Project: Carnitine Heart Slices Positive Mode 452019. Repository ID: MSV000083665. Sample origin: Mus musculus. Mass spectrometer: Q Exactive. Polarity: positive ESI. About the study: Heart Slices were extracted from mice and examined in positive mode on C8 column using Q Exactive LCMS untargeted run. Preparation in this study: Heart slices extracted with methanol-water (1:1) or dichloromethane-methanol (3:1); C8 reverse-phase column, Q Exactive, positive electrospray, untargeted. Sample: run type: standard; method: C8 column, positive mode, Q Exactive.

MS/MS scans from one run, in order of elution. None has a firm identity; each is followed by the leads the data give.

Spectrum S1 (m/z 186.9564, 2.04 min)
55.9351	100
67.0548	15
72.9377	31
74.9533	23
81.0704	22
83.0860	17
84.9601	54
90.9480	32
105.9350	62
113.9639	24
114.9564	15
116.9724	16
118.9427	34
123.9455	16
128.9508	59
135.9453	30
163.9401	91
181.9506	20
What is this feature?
Likely inorganic or metal-containing ion. (p = 0.80)

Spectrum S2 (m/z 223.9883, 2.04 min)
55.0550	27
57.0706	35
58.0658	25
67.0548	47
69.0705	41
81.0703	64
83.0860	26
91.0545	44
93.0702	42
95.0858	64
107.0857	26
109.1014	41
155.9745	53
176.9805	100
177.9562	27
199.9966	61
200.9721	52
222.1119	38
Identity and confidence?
Likely inorganic or metal-containing ion. A better scan would help confirm this. (p = 0.78)

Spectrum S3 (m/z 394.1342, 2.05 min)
57.0706	22	C4H9+
70.0658	17	C4H8N+
71.0862	15	C5H11+
81.0340	23	C5H5O+
84.0448	18	C4H6NO+
84.0813	16	C5H10N+
110.0717	45
112.0508	28
136.0619	19
149.0233	100	C8H5O3+
150.0266	71
151.0388	21	C8H7O3+
152.0565	32
178.0498	21	C9H8NO3+
179.0342	36	C9H7O4+
196.0603	16	C9H10NO4+
316.1022	43	C13H18NO8+ (loss of C2H6O3)
376.1228	15
Which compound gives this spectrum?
C15H24NO11+; most likely C15H23NO11 as [M+H]+. No structure assigned. A better scan would help confirm this. (p = 0.91)

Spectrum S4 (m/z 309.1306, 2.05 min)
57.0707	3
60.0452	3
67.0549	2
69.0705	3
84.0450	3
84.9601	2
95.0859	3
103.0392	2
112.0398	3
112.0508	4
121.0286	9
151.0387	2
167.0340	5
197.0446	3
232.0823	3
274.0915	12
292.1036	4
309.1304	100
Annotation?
Mass differences fit NH3 to 292.1036. Low-mass fragments fit 112.0508 C4H6N3O+, 112.0398 C5H6NO2+, 103.0392 C4H7O3+, 95.0859 C7H11+, 84.0450 C4H6NO+. Commonly read as 84.0450 (glutamate or glutamine fragment), though other structures fit. No confident formula. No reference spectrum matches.

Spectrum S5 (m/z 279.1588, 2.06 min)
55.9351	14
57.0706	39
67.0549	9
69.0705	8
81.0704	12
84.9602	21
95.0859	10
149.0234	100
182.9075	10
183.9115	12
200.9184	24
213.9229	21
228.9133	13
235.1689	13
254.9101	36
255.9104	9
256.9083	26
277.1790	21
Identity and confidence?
Composition C16H23O4+; not identified further. Much of the strong signal is not assigned to this ion.

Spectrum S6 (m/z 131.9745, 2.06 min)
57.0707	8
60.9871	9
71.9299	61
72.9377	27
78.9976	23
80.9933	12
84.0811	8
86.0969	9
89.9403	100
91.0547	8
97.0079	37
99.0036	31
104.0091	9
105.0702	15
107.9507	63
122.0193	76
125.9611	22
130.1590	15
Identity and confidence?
No confident formula. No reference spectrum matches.

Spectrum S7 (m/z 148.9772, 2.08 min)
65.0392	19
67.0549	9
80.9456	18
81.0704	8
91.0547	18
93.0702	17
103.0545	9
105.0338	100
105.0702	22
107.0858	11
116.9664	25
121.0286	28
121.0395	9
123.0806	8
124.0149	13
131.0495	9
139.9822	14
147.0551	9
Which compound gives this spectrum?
No confident formula. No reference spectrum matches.

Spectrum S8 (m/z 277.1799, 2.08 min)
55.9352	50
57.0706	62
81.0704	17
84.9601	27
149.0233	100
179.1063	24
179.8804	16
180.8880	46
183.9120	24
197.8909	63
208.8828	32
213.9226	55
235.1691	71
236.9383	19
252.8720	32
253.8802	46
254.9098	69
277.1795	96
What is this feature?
Best ion formula, uncertain: C17H25O3+. Much of the strong signal is not assigned to this ion.

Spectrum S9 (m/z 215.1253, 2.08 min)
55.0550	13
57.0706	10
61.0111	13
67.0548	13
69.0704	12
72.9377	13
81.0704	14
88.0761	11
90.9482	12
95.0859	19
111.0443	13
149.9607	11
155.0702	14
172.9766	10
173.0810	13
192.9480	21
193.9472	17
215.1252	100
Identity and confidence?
Low-mass fragments fit 155.0702 C8H11O3+. No confident formula. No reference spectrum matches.

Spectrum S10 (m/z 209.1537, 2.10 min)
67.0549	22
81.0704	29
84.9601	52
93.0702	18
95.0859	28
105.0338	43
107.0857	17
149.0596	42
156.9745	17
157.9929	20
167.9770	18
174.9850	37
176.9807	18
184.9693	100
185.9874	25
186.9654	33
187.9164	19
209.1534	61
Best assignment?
Best ion formula, uncertain: C13H21O2+. This spectrum alone may not be enough to confirm it. Much of the strong signal is not assigned to this ion.

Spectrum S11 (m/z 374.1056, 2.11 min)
70.0657	35	C4H8N+
81.0340	11	C5H5O+
84.0813	26	C5H10N+
86.0968	19	C5H12N+
89.0604	9	C4H9O2+
112.0507	23
136.0396	10	C7H6NO2+
136.0617	41
150.0548	11	C8H8NO2+
152.0568	62
178.0494	31	C9H8NO3+
179.0335	12	C9H7O4+
296.0725	25
314.0825	11
316.1017	23
356.0947	59	C13H19NNaO9+ (loss of H2O)
357.0970	10
374.1049	100	C13H21NNaO10+ (precursor)
What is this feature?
C13H21NNaO10+; most likely C13H21NO10 as [M+Na]+. No structure assigned. A better scan would help confirm this. (p = 0.75).
Possible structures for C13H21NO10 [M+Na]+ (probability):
N-Acetyl-9-O-acetylneuraminic acid, CC(=O)NC1C(O)CC(O)(C(=O)O)OC1C(O)C(O)COC(C)=O: 0.24
7-O-Acetyl-N-acetylneuraminic acid, CC(=O)NC1C(O)CC(O)(C(=O)O)OC1C(OC(C)=O)C(O)CO: 0.07
CC(=O)NC1C(O)C(C(C)=O)C(O)(C(=O)O)OC1C(O)C(O)CO: 0.05
CC(=O)NC1C(O)CC(O)(C(=O)O)OC1C(O)C(O)CCC(=O)O: 0.04
CC(=O)NC1C(O)CC(O)(C(=O)O)OC1C(O)C(CO)OC(C)=O: 0.03
other: 0.57

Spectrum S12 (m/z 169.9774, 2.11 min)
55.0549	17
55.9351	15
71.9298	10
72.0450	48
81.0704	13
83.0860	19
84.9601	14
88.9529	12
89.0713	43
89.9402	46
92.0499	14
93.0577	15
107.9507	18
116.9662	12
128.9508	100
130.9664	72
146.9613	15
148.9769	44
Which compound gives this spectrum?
Likely inorganic or metal-containing ion. (p = 0.80)

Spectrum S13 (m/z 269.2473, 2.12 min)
55.0550	41	C4H7+
57.0706	47	C4H9+
67.0548	45	C5H7+
69.0704	55	C5H9+
71.0861	25	C5H11+
81.0704	65	C6H9+
83.0861	38	C6H11+
84.9602	28
93.0704	26	C7H9+
95.0859	73	C7H11+
97.1015	33	C7H13+
109.1014	28	C8H13+
188.8958	38
216.8907	100
244.8856	91
245.0463	28
246.8826	35
269.2475	62	C17H33O2+ (precursor)
Annotation?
Composition C17H33O2+; not identified further. (p = 0.92)

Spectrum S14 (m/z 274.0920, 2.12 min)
55.9351	19
60.0451	24	C2H6NO+
67.0549	19	C5H7+
69.0704	14	C5H9+
84.9601	25
86.0969	13	C5H12N+
95.0858	17	C7H11+
97.0651	16	C6H9O+
121.0285	100	C7H5O2+
151.0387	15	C8H7O3+
167.0342	34	C8H7O4+
179.0336	13	C9H7O4+ (loss of C2H9NO3)
197.0440	25	C9H9O5+ (loss of C2H7NO2)
206.8878	13
208.8828	26
232.0799	14
252.8724	18
274.0919	47	C11H16NO7+ (precursor)
Identity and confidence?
Tentatively 5-N-Acetyl-2-deoxy-2,3-didehydro-neuraminic acid, CC(=O)NC1C(O)C=C(C(=O)O)OC1C(O)C(O)CO (C11H17NO8, [M+H-H2O]+). (p = 0.65).
Possible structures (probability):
5-N-Acetyl-2-deoxy-2,3-didehydro-neuraminic acid, CC(=O)NC1C(O)C=C(C(=O)O)OC1C(O)C(O)CO as [M+H-H2O]+: 0.65
CC(=O)NC1C2CC(O)(OC1C(O)C(O)CO)C(=O)O2 as [M+H-H2O]+: 0.05
CC1=NC2C(C=C(C(=O)O)OC2C(O)C(O)CO)O1 as [M+H]+: 0.04
other: 0.26

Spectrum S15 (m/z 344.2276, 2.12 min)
89.0601	100	C4H9O2+
90.0637	5
133.0859	57	C6H13O3+
177.1120	17	C8H17O4+
221.1383	4
327.2007	66	C14H31O8+ (loss of NH3)
328.2042	10
Annotation?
[M+NH4]+ of C14H30O8, probably heptaethylene glycol, OCCOCCOCCOCCOCCOCCOCCO. (p = 0.73).
Possible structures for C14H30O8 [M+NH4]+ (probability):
heptaethylene glycol, OCCOCCOCCOCCOCCOCCOCCO: 0.73
other: 0.27

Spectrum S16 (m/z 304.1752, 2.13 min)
69.0341	10	C4H5O+
113.0599	100	C6H9O2+
114.0630	6
180.8880	5
197.8909	8
208.8825	7
253.8797	5
Identity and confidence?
[M+NH4]+ of C14H22O6, probably C=C(C)C(=O)OCCOCCOCCOC(=O)C(=C)C. (p = 0.73).
Possible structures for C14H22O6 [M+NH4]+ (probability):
C=C(C)C(=O)OCCOCCOCCOC(=O)C(=C)C: 0.73
other: 0.27

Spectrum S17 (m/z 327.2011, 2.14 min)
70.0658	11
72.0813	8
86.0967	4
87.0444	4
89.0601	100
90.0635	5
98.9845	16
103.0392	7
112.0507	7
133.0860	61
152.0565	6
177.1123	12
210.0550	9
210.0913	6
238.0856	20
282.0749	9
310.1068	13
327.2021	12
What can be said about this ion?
Low-mass fragments fit 133.0860 C6H13O3+, 112.0507 C4H6N3O+, 103.0392 C4H7O3+, 89.0601 C4H9O2+, 72.0813 C4H10N+. Commonly read as 133.0860 (polyethylene glycol unit), 89.0601 (polyethylene glycol unit), though other structures fit. No confident formula. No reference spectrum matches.

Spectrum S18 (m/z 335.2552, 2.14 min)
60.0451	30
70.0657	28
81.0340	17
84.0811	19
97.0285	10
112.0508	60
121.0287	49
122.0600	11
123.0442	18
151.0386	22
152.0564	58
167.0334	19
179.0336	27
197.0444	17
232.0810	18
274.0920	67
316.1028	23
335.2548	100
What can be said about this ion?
Low-mass fragments fit 123.0442 C7H7O2+, 122.0600 C7H8NO+, 112.0508 C4H6N3O+, 97.0285 C5H5O2+, 84.0811 C5H10N+, 81.0340 C5H5O+, 70.0657 C4H8N+. Commonly read as 84.0811 (lysine or pipecolate immonium), 70.0657 (proline immonium), though other structures fit. No confident formula. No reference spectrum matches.

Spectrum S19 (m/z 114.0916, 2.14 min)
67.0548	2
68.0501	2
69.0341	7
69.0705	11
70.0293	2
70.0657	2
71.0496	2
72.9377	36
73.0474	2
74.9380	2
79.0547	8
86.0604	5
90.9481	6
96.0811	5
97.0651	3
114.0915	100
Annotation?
C6H12NO+; most likely C6H11NO as [M+H]+. No structure assigned.

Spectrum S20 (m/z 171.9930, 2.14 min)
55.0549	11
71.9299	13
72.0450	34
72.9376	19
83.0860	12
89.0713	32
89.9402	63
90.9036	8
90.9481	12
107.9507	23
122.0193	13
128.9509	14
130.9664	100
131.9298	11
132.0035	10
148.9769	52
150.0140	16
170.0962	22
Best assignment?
Likely inorganic or metal-containing ion. A better scan would help confirm this. (p = 0.78)

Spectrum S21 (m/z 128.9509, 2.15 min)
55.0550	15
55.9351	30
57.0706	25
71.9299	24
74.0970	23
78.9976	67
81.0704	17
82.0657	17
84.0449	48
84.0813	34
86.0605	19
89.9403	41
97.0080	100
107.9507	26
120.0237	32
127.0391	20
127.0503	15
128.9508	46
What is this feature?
No confident formula. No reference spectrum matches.

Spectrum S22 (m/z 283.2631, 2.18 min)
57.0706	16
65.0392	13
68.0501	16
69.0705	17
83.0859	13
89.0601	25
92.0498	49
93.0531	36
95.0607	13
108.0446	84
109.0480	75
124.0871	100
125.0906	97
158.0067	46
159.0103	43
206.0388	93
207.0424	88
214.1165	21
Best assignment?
Composition C18H35O2+; not identified further. Much of the strong signal is not assigned to this ion.

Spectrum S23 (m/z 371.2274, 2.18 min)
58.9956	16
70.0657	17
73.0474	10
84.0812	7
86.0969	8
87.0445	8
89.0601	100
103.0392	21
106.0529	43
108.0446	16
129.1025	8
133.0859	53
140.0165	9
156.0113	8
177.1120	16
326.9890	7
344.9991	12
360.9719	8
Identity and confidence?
Low-mass fragments fit 133.0859 C6H13O3+, 129.1025 C6H13N2O+, 108.0446 C6H6NO+, 103.0392 C4H7O3+, 89.0601 C4H9O2+, 87.0445 C4H7O2+, 86.0969 C5H12N+, 84.0812 C5H10N+. Commonly read as 133.0859 (polyethylene glycol unit), 89.0601 (polyethylene glycol unit), though other structures fit. No confident formula. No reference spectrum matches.

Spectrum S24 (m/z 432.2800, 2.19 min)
87.0445	6	C4H7O2+
89.0601	100	C4H9O2+
90.0636	4
133.0860	57	C6H13O3+
177.1122	22	C8H17O4+
221.1382	4	C10H21O5+
415.2534	35	C18H39O10+ (loss of NH3)
416.2562	6
Identity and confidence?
[M+NH4]+ of C18H38O10, probably Nonaethylene glycol, OCCOCCOCCOCCOCCOCCOCCOCCOCCO. (p = 0.76).
Possible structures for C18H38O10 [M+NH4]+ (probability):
Nonaethylene glycol, OCCOCCOCCOCCOCCOCCOCCOCCOCCO: 0.76
other: 0.24

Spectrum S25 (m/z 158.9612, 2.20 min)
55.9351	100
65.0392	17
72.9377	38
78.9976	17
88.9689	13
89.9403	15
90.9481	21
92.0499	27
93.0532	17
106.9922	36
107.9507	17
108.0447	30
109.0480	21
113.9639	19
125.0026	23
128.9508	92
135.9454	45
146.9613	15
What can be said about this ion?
Likely inorganic or metal-containing ion. (p = 0.80)
